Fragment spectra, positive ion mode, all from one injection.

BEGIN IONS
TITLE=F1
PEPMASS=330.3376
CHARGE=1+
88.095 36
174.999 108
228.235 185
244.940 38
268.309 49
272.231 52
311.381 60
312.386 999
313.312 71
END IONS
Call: Ion formula C20H44NO2+; adduct and structure open. Much of the strong signal is not assigned to this ion. Observed at 1706 s.

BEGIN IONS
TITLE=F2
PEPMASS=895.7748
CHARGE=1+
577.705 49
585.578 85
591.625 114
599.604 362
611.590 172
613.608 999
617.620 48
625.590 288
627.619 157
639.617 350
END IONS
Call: Ion formula C56H104NaO6+; adduct and structure open. A better scan would help confirm this. Observed at 1709 s.

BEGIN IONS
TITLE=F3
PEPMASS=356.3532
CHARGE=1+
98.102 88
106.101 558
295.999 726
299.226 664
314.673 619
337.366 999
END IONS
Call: Best ion formula, uncertain: C22H46NO2+. Much of the strong signal is not assigned to this ion. Observed at 1713 s.

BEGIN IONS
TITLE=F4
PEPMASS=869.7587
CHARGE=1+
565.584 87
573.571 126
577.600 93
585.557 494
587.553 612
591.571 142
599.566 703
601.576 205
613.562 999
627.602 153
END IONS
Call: Best ion formula, uncertain: C56H101O6+. A better scan would help confirm this. Observed at 1713 s.

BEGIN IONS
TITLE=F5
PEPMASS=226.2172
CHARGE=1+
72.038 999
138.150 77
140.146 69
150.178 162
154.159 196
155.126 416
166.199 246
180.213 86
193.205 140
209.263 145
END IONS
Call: Best ion formula, uncertain: C14H28NO+. A better scan would help confirm this. Much of the strong signal is not assigned to this ion. Observed at 1714 s.

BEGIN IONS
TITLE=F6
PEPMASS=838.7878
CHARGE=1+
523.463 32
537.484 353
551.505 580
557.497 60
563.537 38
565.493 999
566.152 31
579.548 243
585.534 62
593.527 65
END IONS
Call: Ion formula C52H104NO6+; adduct and structure open. A better scan would help confirm this. Observed at 1714 s.

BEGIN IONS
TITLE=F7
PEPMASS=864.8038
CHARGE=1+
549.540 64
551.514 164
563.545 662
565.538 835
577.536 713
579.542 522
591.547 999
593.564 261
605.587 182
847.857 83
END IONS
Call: Ion formula C54H106NO6+; adduct and structure open. A better scan would help confirm this. Observed at 1716 s.

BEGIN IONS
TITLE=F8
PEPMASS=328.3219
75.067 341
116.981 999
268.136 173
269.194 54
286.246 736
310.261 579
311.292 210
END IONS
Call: Ion formula C20H42NO2+; adduct and structure open. Much of the strong signal is not assigned to this ion. Observed at 1719 s.

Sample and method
Organism or sample type: Homo sapiens
MS platform: LTQ Orbitrap Velos
This injection: strain: HEK293T; time: 48 h; treatment: viral protein NSP9 plasmid; material: cells
Data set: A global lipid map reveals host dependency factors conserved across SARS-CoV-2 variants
